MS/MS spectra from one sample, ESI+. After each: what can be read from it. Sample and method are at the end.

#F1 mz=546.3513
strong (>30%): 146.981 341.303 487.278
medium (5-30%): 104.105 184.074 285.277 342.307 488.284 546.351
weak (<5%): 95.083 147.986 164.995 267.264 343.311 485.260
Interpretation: Probably LPC 18:0, C26H54NO7P, as [M+Na]+. (p = 0.77). It comes off at 6.3 min.
Peaks: 104.105: C5H14NO+; 146.981: C2H5NaO4P+; 285.277: C18H37O2+; 341.303: C21H41O3+; 487.278: C23H45NaO7P+; 546.351: precursor

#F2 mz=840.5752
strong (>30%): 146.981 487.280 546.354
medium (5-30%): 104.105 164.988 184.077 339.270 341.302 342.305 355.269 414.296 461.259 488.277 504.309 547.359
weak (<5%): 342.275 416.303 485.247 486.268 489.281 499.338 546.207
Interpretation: Tentative composition C42H82NO15+. This scan alone may not settle the call. It comes off at 6.3 min.

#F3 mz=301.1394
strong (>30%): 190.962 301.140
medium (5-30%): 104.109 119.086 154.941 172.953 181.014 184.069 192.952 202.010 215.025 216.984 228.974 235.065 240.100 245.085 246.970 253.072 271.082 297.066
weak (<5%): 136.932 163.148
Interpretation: Tentative composition C16H22NaO4+. This scan alone may not settle the call. It comes off at 6.3 min.

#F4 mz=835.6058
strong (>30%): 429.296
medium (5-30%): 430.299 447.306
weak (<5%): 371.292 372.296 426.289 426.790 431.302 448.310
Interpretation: Tentative composition C50H84NaO8+. (p = 0.69). It comes off at 6.5 min.

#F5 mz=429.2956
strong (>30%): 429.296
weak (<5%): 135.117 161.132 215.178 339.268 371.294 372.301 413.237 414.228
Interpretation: Tentative composition C27H41O4+. This scan alone may not settle the call. (p = 0.68). It comes off at 6.5 min.
Peaks: 135.117: C10H15+; 161.132: C12H17+; 215.178: C16H23+; 339.268: C24H35O+; 371.294: C25H39O2+; 429.296: precursor

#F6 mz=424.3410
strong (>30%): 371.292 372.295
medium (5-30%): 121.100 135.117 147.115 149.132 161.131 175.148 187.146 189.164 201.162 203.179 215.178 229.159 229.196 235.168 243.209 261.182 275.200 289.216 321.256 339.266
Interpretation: Tentative composition C25H46NO4+. Another ion of the same compound would help confirm this. (p = 0.68). It comes off at 6.5 min.
Peaks: 121.100: C9H13+; 135.117: C10H15+; 147.115: C11H15+; 149.132: C11H17+; 161.131: C12H17+; 175.148: C13H19+; 187.146: C14H19+; 189.164: C14H21+; 201.162: C15H21+; 203.179: C15H23+; 215.178: C16H23+; 229.159: C16H21O+; 229.196: C17H25+; 235.168: C15H23O2+; 321.256: C24H33+; 339.266: C24H35O+; 371.292: C25H39O2+

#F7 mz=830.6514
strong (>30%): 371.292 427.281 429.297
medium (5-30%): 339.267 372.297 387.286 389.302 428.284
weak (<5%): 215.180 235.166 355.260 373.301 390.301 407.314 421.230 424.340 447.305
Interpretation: [2M+NH4]+ of C25H42O4; a weak lead is Methyl Deoxycholate, COC(=O)CCC(C)C1CCC2C3CCC4CC(O)CCC4(C)C3CC(O)C12C or something close to it. Another ion of the same compound would help confirm this. (p = 0.52). It comes off at 6.6 min.
Peaks: 339.267: C24H35O+; 371.292: C25H39O2+; 387.286: C25H39O3+; 389.302: C25H41O3+; 427.281: C27H39O4+; 429.297: C27H41O4+

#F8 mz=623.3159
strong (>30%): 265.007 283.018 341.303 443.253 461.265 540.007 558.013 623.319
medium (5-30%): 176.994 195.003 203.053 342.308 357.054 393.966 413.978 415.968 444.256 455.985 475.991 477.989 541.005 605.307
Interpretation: Tentatively the lipid LPI 18:0 (C27H53O12P, [M+Na]+). (p = 0.59). It comes off at 6.7 min.
Peaks: 341.303: C21H41O3+; 443.253: C21H41NaO6P+; 605.307: C27H51NaO11P+; 623.319: precursor

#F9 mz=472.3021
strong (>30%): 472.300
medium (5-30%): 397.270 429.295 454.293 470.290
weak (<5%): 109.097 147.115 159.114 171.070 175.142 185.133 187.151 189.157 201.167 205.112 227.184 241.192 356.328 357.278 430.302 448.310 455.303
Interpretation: [M+Na]+ of C26H43NO5; a weak lead is glycodeoxycholic acid, CC(CCC(=O)NCC(=O)O)C1CCC2C3CCC4CC(O)CCC4(C)C3CC(O)C12C or something close to it. (p = 0.57). It comes off at 6.7 min.
Ranked candidates for C26H43NO5 [M+Na]+: glycodeoxycholic acid, CC(CCC(=O)NCC(=O)O)C1CCC2C3CCC4CC(O)CCC4(C)C3CC(O)C12C: 0.11; Glycohyodeoxycholic acid, CC(CCC(=O)NCC(=O)O)C1CCC2C3CC(O)C4CC(O)CCC4(C)C3CCC12C: 0.04; CC(CCC(=O)O)C1CCC2C3CCC4CC(OC(=O)CN)CCC4(C)C3CC(O)C12C: 0.03; other: 0.82
Peaks: 185.133: C14H17+; 397.270: C24H38NaO3+; 429.295: C25H42NaO4+; 454.293: C26H41NNaO4+; 472.300: precursor

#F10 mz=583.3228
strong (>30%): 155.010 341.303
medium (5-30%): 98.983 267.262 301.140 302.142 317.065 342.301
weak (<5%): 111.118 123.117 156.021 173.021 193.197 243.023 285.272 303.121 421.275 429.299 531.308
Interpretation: Probably LPI 18:0, C27H53O12P, as [M+H-H2O]+. (p = 0.74). It comes off at 6.7 min.
Peaks: 98.983: H4O4P+; 155.010: C3H8O5P+; 341.303: C21H41O3+

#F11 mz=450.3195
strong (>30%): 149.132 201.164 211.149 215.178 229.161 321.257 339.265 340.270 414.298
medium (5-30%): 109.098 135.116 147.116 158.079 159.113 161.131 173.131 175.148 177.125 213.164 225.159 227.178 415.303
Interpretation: Likely Glycoursodeoxycholic acid, CC(CCC(=O)NCC(=O)O)C1CCC2C3C(O)CC4CC(O)CCC4(C)C3CCC12C (C26H43NO5, [M+H]+). (p = 0.82). It comes off at 6.8 min.
Ranked candidates for C26H43NO5 [M+H]+: Glycoursodeoxycholic acid, CC(CCC(=O)NCC(=O)O)C1CCC2C3C(O)CC4CC(O)CCC4(C)C3CCC12C: 0.82; glycodeoxycholic acid, CC(CCC(=O)NCC(=O)O)C1CCC2C3CCC4CC(O)CCC4(C)C3CC(O)C12C: 0.03; other: 0.15
Peaks: 135.116: C10H15+; 147.116: C11H15+; 149.132: C11H17+; 158.079: C7H12NO3+; 161.131: C12H17+; 173.131: C13H17+; 175.148: C13H19+; 201.164: C15H21+; 211.149: C16H19+; 213.164: C16H21+; 215.178: C16H23+; 227.178: C17H23+; 321.257: C24H33+; 339.265: C24H35O+; 414.298: C26H40NO3+

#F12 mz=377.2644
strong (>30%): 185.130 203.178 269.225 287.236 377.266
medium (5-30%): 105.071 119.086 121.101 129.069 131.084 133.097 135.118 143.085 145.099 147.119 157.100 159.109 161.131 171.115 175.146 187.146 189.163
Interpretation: Probably MG 18:2, C21H38O4, as [M+Na]+. Another ion of the same compound would help confirm this. (p = 0.88). It comes off at 6.9 min.
Peaks: 105.071: C8H9+; 119.086: C9H11+; 121.101: C9H13+; 129.069: C10H9+; 131.084: C10H11+; 143.085: C11H11+; 377.266: precursor

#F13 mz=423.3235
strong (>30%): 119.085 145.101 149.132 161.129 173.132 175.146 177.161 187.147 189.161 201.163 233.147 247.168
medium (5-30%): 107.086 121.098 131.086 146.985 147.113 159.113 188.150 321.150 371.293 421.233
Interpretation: Composition C29H43O2+; not identified further. It comes off at 6.9 min.

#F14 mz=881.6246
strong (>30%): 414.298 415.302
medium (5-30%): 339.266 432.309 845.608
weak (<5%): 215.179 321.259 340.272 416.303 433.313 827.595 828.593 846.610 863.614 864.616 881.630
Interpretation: Tentatively CC(CCC(=O)NCC(=O)OC1CCC2(C)C(C1)CC(O)C1C2CCC2(C)C(C(C)CCC(=O)NCC(=O)O)CCC12)C1CCC2C3C(O)CC4CC(O)CCC4(C)C3CCC12C (C52H84N2O9, [M+H]+). (p = 0.53). It comes off at 6.9 min.
Ranked candidates for C52H84N2O9 [M+H]+: CC(CCC(=O)NCC(=O)OC1CCC2(C)C(C1)CC(O)C1C2CCC2(C)C(C(C)CCC(=O)NCC(=O)O)CCC12)C1CCC2C3C(O)CC4CC(O)CCC4(C)C3CCC12C: 0.53; CC(CCC(=O)NCC(=O)O)C1CCC2C3C(O)CC4CC(OC(=O)CNC(=O)CCC(C)C5CCC6C7CCC8CC(O)CCC8(C)C7CC(O)C56C)CCC4(C)C3CCC12C: 0.10; CC(CCC(=O)NCC(=O)OC1CCC2(C)C(CCC3C2CC(O)C2(C)C(C(C)CCC(=O)NCC(=O)O)CCC32)C1)C1CCC2C3CCC4CC(O)CCC4(C)C3CC(O)C12C: 0.03; other: 0.34
Peaks: 414.298: C26H40NO3+; 432.309: C26H42NO4+; 845.608: C52H81N2O7+; 863.614: C52H83N2O8+; 881.630: precursor

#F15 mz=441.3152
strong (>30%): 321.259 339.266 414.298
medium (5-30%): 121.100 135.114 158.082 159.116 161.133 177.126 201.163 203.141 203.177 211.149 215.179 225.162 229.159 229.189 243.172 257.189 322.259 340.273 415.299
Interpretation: By mass alone: 161.133 C12H17+. It comes off at 7.0 min.

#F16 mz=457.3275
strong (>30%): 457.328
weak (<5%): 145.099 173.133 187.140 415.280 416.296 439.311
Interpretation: Tentative composition C27H46NaO4+. (p = 0.50). It comes off at 7.1 min.
Peaks: 173.133: C13H17+; 415.280: C24H40NaO4+; 457.328: precursor

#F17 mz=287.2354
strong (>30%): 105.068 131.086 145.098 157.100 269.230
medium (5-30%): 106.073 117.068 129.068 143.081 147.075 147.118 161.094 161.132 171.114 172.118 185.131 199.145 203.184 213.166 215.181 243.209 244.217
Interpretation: Composition C20H31O+; not identified further. This scan alone may not settle the call. Some main peaks are unassigned, so the spectrum may be mixed. It comes off at 7.2 min.

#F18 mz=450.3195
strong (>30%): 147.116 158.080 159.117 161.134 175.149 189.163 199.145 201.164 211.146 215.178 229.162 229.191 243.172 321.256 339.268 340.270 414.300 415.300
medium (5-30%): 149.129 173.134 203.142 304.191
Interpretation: Likely Glycoursodeoxycholic acid, CC(CCC(=O)NCC(=O)O)C1CCC2C3C(O)CC4CC(O)CCC4(C)C3CCC12C (C26H43NO5, [M+H]+). (p = 0.81). It comes off at 7.4 min.
Ranked candidates for C26H43NO5 [M+H]+: Glycoursodeoxycholic acid, CC(CCC(=O)NCC(=O)O)C1CCC2C3C(O)CC4CC(O)CCC4(C)C3CCC12C: 0.81; glycodeoxycholic acid, CC(CCC(=O)NCC(=O)O)C1CCC2C3CCC4CC(O)CCC4(C)C3CC(O)C12C: 0.03; other: 0.16
Peaks: 147.116: C11H15+; 158.080: C7H12NO3+; 159.117: C12H15+; 175.149: C13H19+; 189.163: C14H21+; 201.164: C15H21+; 203.142: C14H19O+; 211.146: C16H19+; 215.178: C16H23+; 243.172: C17H23O+; 304.191: C18H26NO3+; 321.256: C24H33+; 339.268: C24H35O+; 414.300: C26H40NO3+

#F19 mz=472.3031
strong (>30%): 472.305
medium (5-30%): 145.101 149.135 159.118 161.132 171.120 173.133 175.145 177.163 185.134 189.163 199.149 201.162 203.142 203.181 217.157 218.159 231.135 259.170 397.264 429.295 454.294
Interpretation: Likely Glycoursodeoxycholic acid, CC(CCC(=O)NCC(=O)O)C1CCC2C3C(O)CC4CC(O)CCC4(C)C3CCC12C (C26H43NO5, [M+Na]+). Another ion of the same compound would help confirm this. (p = 0.78). It comes off at 7.4 min.
Peaks: 145.101: C11H13+; 159.118: C12H15+; 161.132: C12H17+; 173.133: C13H17+; 177.163: C13H21+; 189.163: C14H21+; 199.149: C15H19+; 203.181: C15H23+; 259.170: C17H23O2+; 429.295: C25H42NaO4+; 454.294: C26H41NNaO4+; 472.305: precursor

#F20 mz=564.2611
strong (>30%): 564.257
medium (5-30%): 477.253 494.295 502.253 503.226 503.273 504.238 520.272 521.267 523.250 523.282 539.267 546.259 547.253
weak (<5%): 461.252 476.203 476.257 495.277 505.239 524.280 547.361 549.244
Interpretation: Neutral losses: CO2 to 520.272, C2H4O2 to 504.238. It comes off at 7.4 min.

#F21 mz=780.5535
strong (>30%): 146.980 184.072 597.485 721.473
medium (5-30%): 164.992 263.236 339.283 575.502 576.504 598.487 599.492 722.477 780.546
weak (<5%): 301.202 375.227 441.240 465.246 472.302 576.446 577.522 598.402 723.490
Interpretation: Tentatively the lipid PC 34:2 (C42H80NO8P, [M+Na]+). (p = 0.60). It comes off at 7.5 min.
Peaks: 146.980: C2H5NaO4P+; 164.992: C2H7NaO5P+; 577.522: C37H69O4+; 721.473: C39H71NaO8P+; 723.490: C39H73NaO8P+; 780.546: precursor

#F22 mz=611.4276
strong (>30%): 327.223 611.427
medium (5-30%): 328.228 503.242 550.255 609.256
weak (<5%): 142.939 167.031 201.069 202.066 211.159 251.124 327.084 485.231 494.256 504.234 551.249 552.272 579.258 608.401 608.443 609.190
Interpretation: Tentative composition C36H60NaO6+. This scan alone may not settle the call. It comes off at 7.7 min.

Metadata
Source given for the study: animalia
MS platform: maXis
Preparation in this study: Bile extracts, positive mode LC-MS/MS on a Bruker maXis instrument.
Material: bile
Method: positive mode LC-MS/MS, maXis
Data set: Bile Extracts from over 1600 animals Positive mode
